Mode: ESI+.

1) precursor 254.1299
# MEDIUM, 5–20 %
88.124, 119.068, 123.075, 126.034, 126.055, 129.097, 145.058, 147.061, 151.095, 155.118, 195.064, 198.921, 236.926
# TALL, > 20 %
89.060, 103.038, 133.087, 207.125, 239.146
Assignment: No confident match or formula. Observed at 1.8 min.

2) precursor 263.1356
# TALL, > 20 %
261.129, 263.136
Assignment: Ion formula probably C12H20N2NaO3+. This ion alone may not settle the call. Observed at 1.8 min.

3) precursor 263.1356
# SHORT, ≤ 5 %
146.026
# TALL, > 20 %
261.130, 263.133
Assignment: Ion formula probably C12H20N2NaO3+. This ion alone may not settle the call. Observed at 1.8 min.

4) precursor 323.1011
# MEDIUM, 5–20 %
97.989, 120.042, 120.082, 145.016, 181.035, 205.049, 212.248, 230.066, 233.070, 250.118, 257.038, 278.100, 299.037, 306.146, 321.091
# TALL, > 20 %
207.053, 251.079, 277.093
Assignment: Ion formula probably C18H15N2O4+. A better scan would help confirm this. Observed at 1.8 min.

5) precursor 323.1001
# MEDIUM, 5–20 %
120.081 [C8H10N+], 140.031, 171.079 [C12H11O+], 183.035, 217.114, 219.071, 225.062, 234.076 [C12H12NO4+ (loss of C6H3N)], 241.081, 251.143, 260.082, 278.104, 296.106, 306.143, 321.140
# TALL, > 20 %
251.081 [C15H11N2O2+ (loss of C3H4O2)], 277.096 [C17H13N2O2+ (loss of CH2O2)], 295.105 [C17H15N2O3+ (loss of CO)]
Assignment: Ion formula probably C18H15N2O4+. A better scan would help confirm this. (p = 0.68). Observed at 1.8 min.

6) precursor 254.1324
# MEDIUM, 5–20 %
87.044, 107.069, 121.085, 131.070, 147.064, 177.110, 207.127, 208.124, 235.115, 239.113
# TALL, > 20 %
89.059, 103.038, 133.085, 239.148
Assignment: Small ions: 121.085 C5H13O3+, 107.069 C4H11O3+, 103.038 C4H7O3+, 89.059 C4H9O2+. Observed at 1.8 min.

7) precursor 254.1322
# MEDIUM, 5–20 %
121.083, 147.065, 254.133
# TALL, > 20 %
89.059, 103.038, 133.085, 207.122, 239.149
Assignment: Small ions: 103.038 C4H7O3+. Observed at 1.9 min.

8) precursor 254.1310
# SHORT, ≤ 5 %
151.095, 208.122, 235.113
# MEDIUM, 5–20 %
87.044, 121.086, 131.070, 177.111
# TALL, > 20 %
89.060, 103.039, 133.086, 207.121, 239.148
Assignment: No annotation. Observed at 1.9 min.

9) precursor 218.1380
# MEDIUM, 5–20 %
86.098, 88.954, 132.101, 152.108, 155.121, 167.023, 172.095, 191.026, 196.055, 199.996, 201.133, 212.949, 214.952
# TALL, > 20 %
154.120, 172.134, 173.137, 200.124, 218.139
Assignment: Ion formula probably C10H20NO4+. Observed at 1.9 min.

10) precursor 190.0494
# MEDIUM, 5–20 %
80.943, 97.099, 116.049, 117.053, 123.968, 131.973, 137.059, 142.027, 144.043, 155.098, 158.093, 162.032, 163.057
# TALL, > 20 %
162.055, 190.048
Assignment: Precursor loses CO to 162.055, CH2O2 to 144.043. Small ions: 116.049 C8H6N+. Observed at 1.9 min.

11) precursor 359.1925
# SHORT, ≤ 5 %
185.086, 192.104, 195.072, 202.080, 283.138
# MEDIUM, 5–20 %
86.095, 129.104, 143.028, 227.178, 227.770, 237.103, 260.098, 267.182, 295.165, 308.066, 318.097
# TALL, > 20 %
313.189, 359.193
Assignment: Ion formula probably C18H28N2NaO4+. Observed at 1.9 min.

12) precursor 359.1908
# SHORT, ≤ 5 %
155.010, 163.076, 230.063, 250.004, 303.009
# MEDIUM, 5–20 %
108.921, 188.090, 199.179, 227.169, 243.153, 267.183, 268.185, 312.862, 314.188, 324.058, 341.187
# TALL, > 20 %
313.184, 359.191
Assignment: Precursor loses CH2O2 to 313.184. Observed at 1.9 min.

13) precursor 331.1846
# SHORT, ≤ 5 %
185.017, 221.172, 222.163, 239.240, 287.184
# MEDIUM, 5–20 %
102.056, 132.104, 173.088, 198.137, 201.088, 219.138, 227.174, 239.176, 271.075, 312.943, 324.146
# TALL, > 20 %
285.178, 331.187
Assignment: Precursor loses CH2O2 to 285.178. Observed at 1.9 min.

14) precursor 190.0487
# SHORT, ≤ 5 %
131.970, 172.003
# MEDIUM, 5–20 %
144.047, 163.060, 168.063
# TALL, > 20 %
162.054 [C9H8NO2+ (loss of CO)], 167.974, 190.049 [C10H8NO3+ precursor]
Assignment: [M+H]+ of C10H7NO3; best candidate, uncertain: Kynurenic acid, O=C(O)c1cc(=O)c2ccccc2[nH]1. A better scan would help confirm this. (p = 0.53). Observed at 1.9 min.
Chance of each structure for C10H7NO3 [M+H]+: Kynurenic acid, O=C(O)c1cc(=O)c2ccccc2[nH]1 0.53; 8-hydroxy-2-quinolinecarboxylic acid, O=C(O)c1ccc2cccc(O)c2n1 0.10; something else 0.37

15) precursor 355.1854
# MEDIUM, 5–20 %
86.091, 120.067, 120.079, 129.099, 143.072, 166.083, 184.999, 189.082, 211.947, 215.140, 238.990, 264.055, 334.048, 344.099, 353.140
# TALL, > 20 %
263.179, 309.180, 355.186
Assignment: Ion formula probably C17H27N2O6+. A better scan would help confirm this. Observed at 2.0 min.

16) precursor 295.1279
# MEDIUM, 5–20 %
87.042, 130.046, 131.051, 147.061, 167.089, 184.035, 191.068 [C11H11O3+], 205.058, 209.915, 211.070 [C9H11N2O4+ (loss of C5H8O)], 237.127, 269.994, 293.147
# TALL, > 20 %
84.043, 120.080 [C8H10N+], 166.086 [C9H12NO2+], 278.100 [C14H16NO5+ (loss of NH3)], 295.127 [C14H19N2O5+ precursor]
Assignment: [M+H]+ of C14H18N2O5; best candidate, uncertain: Glutamylphenylalanine, NC(CCC(=O)NC(Cc1ccccc1)C(=O)O)C(=O)O. Likely class: Carboxylic acids and derivatives. (p = 0.58). Observed at 2.0 min.
Chance of each structure for C14H18N2O5 [M+H]+: Glutamylphenylalanine, NC(CCC(=O)NC(Cc1ccccc1)C(=O)O)C(=O)O 0.58; something else 0.42

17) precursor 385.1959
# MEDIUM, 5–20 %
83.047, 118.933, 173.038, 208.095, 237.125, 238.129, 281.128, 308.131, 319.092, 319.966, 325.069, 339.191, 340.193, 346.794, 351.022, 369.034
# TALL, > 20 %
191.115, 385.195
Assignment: Precursor loses CH2O2 to 339.191. Observed at 2.0 min.

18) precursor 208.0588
# SHORT, ≤ 5 %
118.051, 137.109, 144.048
# MEDIUM, 5–20 %
177.012
# TALL, > 20 %
162.053 [C9H8NO2+ (loss of CH2O2)], 190.051, 208.059 [C10H10NO4+ precursor]
Assignment: Likely formula C10H9NO4 ([M+H]+, ion C10H10NO4+). A better scan would help confirm this. (p = 0.90). Observed at 2.0 min.

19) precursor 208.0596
# MEDIUM, 5–20 %
163.058, 208.057
# TALL, > 20 %
162.054 [C9H8NO2+ (loss of CH2O2)], 190.050 [C10H8NO3+ (loss of H2O)]
Assignment: Likely formula C10H9NO4 ([M+H]+, ion C10H10NO4+). A better scan would help confirm this. (p = 0.92). Observed at 2.1 min.

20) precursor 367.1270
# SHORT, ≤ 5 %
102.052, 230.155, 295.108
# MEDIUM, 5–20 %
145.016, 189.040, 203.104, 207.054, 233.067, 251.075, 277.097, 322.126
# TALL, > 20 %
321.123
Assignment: Ion formula probably C18H18F3N2O3+. A better scan would help confirm this. Observed at 2.1 min.

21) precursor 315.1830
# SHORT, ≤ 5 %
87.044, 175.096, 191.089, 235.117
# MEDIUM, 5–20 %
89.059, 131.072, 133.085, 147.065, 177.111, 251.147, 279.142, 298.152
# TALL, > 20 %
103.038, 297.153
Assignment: Reads as magnesium adduct ion (MgC15H31O3S+). (p = 0.50). Observed at 2.2 min.

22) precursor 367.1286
# SHORT, ≤ 5 %
154.050 [C7H8NO3+], 216.102 [C13H14NO2+]
# MEDIUM, 5–20 %
84.082, 85.068, 124.992, 207.053 [C13H7N2O+], 210.113, 233.019, 251.080 [C15H11N2O2+], 256.042, 271.060 [C15H11O5+ (loss of C5H8N2)], 277.093 [C14H15NO5+•], 321.063, 322.121, 323.142, 365.136, 367.127 [C20H19N2O5+ precursor]
# TALL, > 20 %
321.121 [C19H17N2O3+ (loss of CH2O2)]
Assignment: Ion formula probably C20H19N2O5+. (p = 0.59). Observed at 2.2 min.

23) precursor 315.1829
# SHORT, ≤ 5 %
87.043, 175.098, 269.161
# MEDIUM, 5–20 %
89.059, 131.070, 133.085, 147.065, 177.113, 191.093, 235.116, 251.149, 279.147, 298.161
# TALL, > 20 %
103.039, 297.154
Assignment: Reads as magnesium adduct ion (MgC15H31O3S+). (p = 0.50). Observed at 2.2 min.

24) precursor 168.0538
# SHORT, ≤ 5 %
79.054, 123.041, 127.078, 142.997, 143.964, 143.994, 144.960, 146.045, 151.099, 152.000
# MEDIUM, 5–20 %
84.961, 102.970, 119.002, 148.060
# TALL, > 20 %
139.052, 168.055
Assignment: Unknown. Observed at 2.2 min.

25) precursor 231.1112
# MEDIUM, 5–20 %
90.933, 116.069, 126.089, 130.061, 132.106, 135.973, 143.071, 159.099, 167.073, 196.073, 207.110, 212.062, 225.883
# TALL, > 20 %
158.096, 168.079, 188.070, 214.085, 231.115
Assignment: Precursor loses NH3 to 214.085, H2O + NH3 to 196.073. Candidate ion formulas, none certain: C13H15N2O2+ 0.92. The first would be C13H14N2O2 as [M+H]+. Assuming C13H15N2O2+: fragment formulas: 214.085 C13H12NO2+, 188.070 C11H10NO2+, 158.096 C11H12N+. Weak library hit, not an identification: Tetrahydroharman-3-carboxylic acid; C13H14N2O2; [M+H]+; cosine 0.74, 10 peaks. Observed at 2.2 min.

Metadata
Species: Homo sapiens
Instrument: maXis impact HD
Sample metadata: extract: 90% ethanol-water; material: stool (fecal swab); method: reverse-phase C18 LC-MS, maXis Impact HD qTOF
Dataset: American Gut Phase 1 - Metabolomics
MassIVE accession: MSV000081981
